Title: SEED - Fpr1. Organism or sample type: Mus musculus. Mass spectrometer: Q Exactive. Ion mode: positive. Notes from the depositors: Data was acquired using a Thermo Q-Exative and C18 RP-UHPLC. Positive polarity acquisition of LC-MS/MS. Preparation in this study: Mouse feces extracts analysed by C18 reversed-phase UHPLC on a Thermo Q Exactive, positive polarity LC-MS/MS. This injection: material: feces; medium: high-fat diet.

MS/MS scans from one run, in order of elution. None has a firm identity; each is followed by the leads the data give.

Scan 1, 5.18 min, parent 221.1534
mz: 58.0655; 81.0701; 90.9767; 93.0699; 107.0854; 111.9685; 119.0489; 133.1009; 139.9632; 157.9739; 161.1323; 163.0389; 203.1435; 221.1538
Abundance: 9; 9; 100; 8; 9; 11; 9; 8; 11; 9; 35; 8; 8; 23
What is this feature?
Ion formula probably C14H21O2+. Some main peaks are unassigned, so the spectrum may be mixed.

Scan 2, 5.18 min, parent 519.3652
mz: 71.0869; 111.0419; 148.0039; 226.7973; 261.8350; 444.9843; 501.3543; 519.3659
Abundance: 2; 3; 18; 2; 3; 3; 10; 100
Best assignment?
Ion formula probably C29H52NaO6+.

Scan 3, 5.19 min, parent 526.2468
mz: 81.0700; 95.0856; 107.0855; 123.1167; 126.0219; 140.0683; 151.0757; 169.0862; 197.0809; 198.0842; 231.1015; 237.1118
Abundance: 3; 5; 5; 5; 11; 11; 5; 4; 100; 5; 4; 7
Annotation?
Ion formula probably C26H40NO8S+. This scan alone may not settle the call. Confidence 0.73.
Peaks:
  237.1118 = C13H17O4+
  197.0809 = C10H13O4+
  151.0757 = C9H11O2+
  126.0219 = C2H8NO3S+
  123.1167 = C9H15+
  107.0855 = C8H11+
  95.0856 = C7H11+
Candidates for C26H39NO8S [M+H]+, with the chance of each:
  COc1c(O)c(C)c(CC=C(C)CCC=C(C)CCC=C(C)C(=O)NCCS(=O)(=O)O)c(O)c1OC (in silico) (10%)
  other (90%)

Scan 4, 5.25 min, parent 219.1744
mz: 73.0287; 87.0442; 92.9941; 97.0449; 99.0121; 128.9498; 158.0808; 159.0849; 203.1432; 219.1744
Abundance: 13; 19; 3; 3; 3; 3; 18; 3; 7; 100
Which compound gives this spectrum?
Ion formula probably C15H23O+. This scan alone may not settle the call.

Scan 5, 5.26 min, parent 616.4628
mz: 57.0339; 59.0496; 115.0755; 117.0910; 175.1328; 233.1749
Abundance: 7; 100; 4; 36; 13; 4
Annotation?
[M+NH4]+ of C30H62O11, probably PPG (10), CC(O)COC(C)COC(C)COC(C)COC(C)COC(C)COC(C)COC(C)COC(C)COC(C)CO. Confidence 0.81.
Peaks:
  175.1328 = C9H19O3+
  117.0910 = C6H13O2+
  115.0755 = C6H11O2+
  59.0496 = C3H7O+
  57.0339 = C3H5O+
Candidates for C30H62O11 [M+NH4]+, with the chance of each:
  PPG (10), CC(O)COC(C)COC(C)COC(C)COC(C)COC(C)COC(C)COC(C)COC(C)COC(C)CO (81%)
  CC(O)COC(C)COC(C)COC(C)COC(C)COCC(C)OCC(C)OCC(C)OCC(C)OCC(C)O (6%)
  other (13%)

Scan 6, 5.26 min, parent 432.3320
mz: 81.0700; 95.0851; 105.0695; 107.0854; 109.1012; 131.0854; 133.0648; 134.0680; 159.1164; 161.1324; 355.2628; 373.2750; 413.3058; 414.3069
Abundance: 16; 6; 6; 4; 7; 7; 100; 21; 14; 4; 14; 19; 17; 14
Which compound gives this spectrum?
Fragments with one fitting formula: 159.1164 C12H15+, 131.0854 C10H11+, 109.1012 C8H13+, 105.0695 C8H9+, 95.0851 C7H11+, 81.0700 C6H9+. Tentative formulas, best first: C23H46NO6+ (56% of fragment height). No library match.

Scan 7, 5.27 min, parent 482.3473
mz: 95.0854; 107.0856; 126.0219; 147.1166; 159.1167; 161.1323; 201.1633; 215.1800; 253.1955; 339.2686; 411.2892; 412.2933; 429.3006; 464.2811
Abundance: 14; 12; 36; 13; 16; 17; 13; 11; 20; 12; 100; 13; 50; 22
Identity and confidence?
Ion formula probably C27H48NO6+. Class: Steroids and steroid derivatives. Confidence 0.65.
Peaks:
  429.3006 = C27H41O4+ (2 H2O + NH3 lost)
  411.2892 = C27H39O3+ (H9NO3 lost)
  339.2686 = C24H35O+
  253.1955 = C19H25+
  215.1800 = C16H23+
  201.1633 = C15H21+
  161.1323 = C12H17+
  159.1167 = C12H15+
  147.1166 = C11H15+
  107.0856 = C8H11+
  95.0854 = C7H11+

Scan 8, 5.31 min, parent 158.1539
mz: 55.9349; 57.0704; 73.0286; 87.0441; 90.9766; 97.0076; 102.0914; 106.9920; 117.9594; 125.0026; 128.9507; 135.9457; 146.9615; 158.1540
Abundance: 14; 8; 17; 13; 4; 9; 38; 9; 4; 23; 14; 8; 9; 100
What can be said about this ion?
Likely formula C9H19NO ([M+H]+, ion C9H20NO+).

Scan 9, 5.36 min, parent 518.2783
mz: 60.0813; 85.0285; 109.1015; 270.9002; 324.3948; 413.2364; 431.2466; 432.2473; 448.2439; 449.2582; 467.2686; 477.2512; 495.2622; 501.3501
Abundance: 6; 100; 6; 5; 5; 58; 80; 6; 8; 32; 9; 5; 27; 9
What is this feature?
Fragments with one fitting formula: 109.1015 C8H13+, 85.0285 C4H5O2+, 60.0813 C3H10N+. Tentative formulas, best first: C25H44NO8S+ (70% of fragment height). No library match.

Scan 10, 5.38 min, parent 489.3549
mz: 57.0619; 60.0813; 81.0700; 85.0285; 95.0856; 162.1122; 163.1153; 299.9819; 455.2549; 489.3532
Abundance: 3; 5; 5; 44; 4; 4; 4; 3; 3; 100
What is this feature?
Fragments with one fitting formula: 162.1122 C7H16NO3+, 95.0856 C7H11+, 85.0285 C4H5O2+, 81.0700 C6H9+, 60.0813 C3H10N+. Tentative formulas, best first: C25H49N2O7+ (68% of fragment height). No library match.

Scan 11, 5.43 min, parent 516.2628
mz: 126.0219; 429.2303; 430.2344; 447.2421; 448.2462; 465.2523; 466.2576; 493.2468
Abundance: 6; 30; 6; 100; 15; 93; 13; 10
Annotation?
Tentative formulas, best first: C25H42NO8S+ (76% of fragment height). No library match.

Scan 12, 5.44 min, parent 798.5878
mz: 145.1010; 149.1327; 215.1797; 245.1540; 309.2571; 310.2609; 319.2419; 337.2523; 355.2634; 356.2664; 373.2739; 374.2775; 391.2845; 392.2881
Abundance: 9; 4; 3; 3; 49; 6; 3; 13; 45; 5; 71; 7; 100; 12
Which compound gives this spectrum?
Likely 12-Ketolithocholic acid, CC(CCC(=O)O)C1CCC2C3CCC4CC(O)CCC4(C)C3CC(=O)C12C or a close isomer (C24H38O4, [2M+NH4]+). Class: Steroids and steroid derivatives. Another ion of the same compound would help confirm this. Confidence 0.75.
Peaks:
  391.2845 = C24H39O4+
  373.2739 = C24H37O3+
  355.2634 = C24H35O2+
  337.2523 = C24H33O+
  309.2571 = C23H33+
  145.1010 = C11H13+

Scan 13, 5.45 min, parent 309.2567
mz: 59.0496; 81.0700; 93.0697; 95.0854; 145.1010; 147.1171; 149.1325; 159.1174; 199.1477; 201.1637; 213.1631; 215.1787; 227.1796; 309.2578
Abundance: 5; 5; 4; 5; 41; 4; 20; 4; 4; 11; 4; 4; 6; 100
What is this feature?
Ion formula probably C23H33+. Confidence 0.58.
Peaks:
  309.2578 = C23H33+ (precursor)
  227.1796 = C17H23+ (C6H10 lost)
  215.1787 = C16H23+ (C7H10 lost)
  213.1631 = C16H21+ (C7H12 lost)
  201.1637 = C15H21+
  199.1477 = C15H19+
  159.1174 = C12H15+
  149.1325 = C11H17+
  147.1171 = C11H15+
  145.1010 = C11H13+
  95.0854 = C7H11+
  93.0697 = C7H9+
  81.0700 = C6H9+

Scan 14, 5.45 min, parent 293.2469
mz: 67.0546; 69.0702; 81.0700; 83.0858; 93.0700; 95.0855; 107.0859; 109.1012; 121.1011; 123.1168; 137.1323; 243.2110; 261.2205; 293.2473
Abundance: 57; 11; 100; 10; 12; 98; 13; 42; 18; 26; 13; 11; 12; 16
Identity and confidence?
Tentatively the lipid FA 18:3 methyl ester (C19H32O2, [M+H]+). Confidence 0.84.
Peaks:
  293.2473 = C19H33O2+ (precursor)
  261.2205 = C18H29O+ (CH4O lost)
  243.2110 = C18H27+ (CH6O2 lost)
  137.1323 = C10H17+
  123.1168 = C9H15+
  121.1011 = C9H13+
  109.1012 = C8H13+
  107.0859 = C8H11+
  95.0855 = C7H11+
  93.0700 = C7H9+
  83.0858 = C6H11+
  81.0700 = C6H9+
  69.0702 = C5H9+
  67.0546 = C5H7+

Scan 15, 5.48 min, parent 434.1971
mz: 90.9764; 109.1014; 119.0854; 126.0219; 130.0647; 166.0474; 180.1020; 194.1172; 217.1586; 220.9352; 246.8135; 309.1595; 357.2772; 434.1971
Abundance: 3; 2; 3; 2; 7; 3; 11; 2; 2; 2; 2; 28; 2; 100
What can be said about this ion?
Fragments with one fitting formula: 130.0647 C9H8N+, 119.0854 C9H11+, 109.1014 C8H13+. No confident formula. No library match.
